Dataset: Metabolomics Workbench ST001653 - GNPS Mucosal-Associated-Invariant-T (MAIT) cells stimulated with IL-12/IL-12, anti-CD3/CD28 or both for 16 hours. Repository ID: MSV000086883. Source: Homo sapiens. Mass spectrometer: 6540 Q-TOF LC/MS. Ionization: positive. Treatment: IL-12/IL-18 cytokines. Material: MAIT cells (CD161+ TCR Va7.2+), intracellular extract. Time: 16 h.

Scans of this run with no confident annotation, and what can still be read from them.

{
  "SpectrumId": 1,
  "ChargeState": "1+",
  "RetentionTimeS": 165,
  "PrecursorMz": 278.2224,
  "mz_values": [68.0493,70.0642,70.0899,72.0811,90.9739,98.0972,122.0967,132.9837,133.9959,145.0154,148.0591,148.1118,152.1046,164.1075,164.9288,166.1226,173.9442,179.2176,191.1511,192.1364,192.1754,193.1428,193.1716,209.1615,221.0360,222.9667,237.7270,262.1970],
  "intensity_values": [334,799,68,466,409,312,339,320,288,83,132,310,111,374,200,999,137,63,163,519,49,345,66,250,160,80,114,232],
  "label": ["C4H6N+","C4H8N+","","C4H10N+","","C6H12N+","C8H12N+","","","","","C10H14N+","","C10H14NO+","","C10H16NO+","","","","","C13H22N+ (C3H6N2O lost)","","","","","","",""]
}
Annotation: Best ion formula, uncertain: C16H28N3O+. Estimated probability 0.58.

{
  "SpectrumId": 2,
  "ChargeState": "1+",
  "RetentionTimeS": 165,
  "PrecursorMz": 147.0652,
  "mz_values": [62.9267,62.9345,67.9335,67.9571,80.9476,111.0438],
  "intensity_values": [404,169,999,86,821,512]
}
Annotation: Best ion formula, uncertain: C6H11O4+. Some main peaks are unassigned, so the spectrum may be mixed.

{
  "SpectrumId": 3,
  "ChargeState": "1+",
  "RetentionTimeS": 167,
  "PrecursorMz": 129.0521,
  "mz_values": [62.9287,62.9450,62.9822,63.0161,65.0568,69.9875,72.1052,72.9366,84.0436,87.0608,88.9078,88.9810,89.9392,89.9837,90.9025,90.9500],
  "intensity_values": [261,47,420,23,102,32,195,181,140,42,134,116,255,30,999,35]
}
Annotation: Likely inorganic or metal-containing ion. A better scan would help confirm this. Estimated probability 0.78.

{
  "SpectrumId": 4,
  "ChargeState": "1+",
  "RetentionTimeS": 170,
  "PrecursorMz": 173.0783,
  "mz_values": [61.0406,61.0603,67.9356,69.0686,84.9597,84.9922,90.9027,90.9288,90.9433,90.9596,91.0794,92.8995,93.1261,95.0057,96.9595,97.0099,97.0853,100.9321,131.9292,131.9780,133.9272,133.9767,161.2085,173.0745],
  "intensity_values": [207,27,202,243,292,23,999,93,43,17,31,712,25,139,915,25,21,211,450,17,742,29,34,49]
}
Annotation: Likely inorganic or metal-containing ion. Estimated probability 0.80.

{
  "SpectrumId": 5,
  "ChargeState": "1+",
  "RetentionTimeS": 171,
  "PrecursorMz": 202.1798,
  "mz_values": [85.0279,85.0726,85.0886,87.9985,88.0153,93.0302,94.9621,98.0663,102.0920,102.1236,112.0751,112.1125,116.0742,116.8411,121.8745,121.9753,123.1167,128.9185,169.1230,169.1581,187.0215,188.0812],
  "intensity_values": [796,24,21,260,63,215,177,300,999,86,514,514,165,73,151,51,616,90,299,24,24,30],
  "label": ["C4H5O2+","","","","","","","","C5H12NO+","","","C7H14N+ (C4H10O2 lost)","","","","","C9H15+ (C2H9NO2 lost)","","","","",""]
}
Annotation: Likely formula C11H23NO2 ([M+H]+, ion C11H24NO2+). Estimated probability 0.73.
Candidates for C11H23NO2 [M+H]+, with the chance of each: 38% 4-Hydroxy-1-(2-hydroxyethyl)-2,2,6,6-tetramethylpiperidine, CC1(C)CC(O)CC(C)(C)N1CCO; 62% something else

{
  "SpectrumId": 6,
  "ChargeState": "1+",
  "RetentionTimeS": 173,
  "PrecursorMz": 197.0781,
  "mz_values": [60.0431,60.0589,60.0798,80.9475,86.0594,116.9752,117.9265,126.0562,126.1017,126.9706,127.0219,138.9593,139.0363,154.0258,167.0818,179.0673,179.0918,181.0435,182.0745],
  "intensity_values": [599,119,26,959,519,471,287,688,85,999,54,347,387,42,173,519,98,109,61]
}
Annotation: Precursor loses H2O to 179.0673.

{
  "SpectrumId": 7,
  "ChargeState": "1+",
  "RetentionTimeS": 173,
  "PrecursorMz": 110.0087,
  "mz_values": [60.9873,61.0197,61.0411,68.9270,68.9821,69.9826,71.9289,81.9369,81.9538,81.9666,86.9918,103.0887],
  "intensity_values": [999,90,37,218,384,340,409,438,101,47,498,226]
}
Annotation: Likely inorganic or metal-containing ion. Estimated probability 0.65.

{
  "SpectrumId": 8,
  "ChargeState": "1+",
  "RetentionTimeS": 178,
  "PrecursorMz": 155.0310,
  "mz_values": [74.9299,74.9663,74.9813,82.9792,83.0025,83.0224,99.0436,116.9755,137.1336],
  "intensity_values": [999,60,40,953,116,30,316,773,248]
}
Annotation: Likely inorganic or metal-containing ion. Estimated probability 0.65.

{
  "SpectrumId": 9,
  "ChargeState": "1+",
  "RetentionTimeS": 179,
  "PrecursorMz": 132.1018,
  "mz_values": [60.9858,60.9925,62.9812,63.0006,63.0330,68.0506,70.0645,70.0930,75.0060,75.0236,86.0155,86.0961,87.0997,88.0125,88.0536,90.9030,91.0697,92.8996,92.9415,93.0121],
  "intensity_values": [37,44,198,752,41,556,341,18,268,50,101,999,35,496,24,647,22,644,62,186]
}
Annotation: Likely formula C6H13NO2 ([M+H]+, ion C6H14NO2+). Some main peaks are unassigned, so the spectrum may be mixed.

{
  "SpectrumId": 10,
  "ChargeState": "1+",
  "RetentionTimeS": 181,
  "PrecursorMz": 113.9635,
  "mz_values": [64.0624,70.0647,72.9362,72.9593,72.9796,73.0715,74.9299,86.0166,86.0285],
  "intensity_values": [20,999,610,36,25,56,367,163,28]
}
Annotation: Likely inorganic or metal-containing ion. A better scan would help confirm this. Estimated probability 0.76.

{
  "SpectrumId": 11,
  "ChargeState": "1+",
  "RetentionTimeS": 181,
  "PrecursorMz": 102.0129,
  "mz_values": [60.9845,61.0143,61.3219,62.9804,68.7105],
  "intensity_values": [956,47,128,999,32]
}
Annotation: Likely inorganic or metal-containing ion. Estimated probability 0.80.

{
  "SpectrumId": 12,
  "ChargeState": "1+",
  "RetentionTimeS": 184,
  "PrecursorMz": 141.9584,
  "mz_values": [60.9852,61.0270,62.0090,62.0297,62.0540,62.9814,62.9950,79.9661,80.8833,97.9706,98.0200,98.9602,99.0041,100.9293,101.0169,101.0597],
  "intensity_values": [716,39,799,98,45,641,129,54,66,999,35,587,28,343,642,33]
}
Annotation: Likely inorganic or metal-containing ion. A better scan would help confirm this. Estimated probability 0.78.

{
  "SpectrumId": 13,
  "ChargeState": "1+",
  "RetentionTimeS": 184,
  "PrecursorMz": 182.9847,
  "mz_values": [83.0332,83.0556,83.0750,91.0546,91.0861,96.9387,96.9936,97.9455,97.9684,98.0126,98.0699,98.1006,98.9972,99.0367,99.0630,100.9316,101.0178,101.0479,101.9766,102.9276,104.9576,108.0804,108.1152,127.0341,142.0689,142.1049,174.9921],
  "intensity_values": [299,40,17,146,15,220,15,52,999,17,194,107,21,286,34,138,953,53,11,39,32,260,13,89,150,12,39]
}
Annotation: Likely inorganic or metal-containing ion. A better scan would help confirm this. Estimated probability 0.78.

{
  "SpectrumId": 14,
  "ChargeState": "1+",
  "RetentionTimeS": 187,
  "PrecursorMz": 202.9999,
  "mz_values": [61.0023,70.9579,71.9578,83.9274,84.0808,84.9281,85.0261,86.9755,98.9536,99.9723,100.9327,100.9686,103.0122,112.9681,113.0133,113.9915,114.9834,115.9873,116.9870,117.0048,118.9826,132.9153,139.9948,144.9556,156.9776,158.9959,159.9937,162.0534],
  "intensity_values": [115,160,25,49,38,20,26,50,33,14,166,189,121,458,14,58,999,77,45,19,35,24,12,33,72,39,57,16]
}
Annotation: Likely inorganic or metal-containing ion. Estimated probability 0.65.

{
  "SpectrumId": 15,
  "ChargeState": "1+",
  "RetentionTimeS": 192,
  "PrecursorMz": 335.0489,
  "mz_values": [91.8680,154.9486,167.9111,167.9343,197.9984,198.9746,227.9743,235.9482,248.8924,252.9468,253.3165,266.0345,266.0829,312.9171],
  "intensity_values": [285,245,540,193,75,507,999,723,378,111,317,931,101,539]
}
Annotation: Likely inorganic or metal-containing ion. Estimated probability 0.65.

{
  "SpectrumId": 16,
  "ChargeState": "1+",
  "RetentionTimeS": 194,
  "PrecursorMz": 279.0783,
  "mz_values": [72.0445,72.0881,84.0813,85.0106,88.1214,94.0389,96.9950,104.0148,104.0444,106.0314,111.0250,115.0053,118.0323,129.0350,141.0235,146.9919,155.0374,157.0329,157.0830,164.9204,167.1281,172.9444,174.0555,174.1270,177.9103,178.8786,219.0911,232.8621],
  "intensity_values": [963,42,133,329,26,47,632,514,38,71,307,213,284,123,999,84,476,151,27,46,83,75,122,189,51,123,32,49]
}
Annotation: Unknown.

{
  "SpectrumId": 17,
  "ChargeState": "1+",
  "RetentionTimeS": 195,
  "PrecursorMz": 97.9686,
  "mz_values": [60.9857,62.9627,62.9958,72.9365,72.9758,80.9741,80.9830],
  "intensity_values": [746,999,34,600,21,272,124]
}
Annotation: Likely inorganic or metal-containing ion. Estimated probability 0.80.

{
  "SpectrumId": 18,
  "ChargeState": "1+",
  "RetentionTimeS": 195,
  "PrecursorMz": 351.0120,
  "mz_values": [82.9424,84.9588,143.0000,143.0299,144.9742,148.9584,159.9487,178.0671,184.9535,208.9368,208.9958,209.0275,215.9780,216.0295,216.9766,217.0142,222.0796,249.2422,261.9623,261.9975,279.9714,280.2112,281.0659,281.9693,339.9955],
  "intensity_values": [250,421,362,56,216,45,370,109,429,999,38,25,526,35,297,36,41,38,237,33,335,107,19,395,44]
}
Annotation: Likely inorganic or metal-containing ion. Estimated probability 0.65.

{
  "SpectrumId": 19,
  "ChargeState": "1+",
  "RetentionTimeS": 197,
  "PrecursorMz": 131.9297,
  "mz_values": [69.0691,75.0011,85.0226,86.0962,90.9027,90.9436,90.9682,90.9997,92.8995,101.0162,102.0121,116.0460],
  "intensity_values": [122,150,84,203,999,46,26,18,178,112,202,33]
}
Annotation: No annotation.
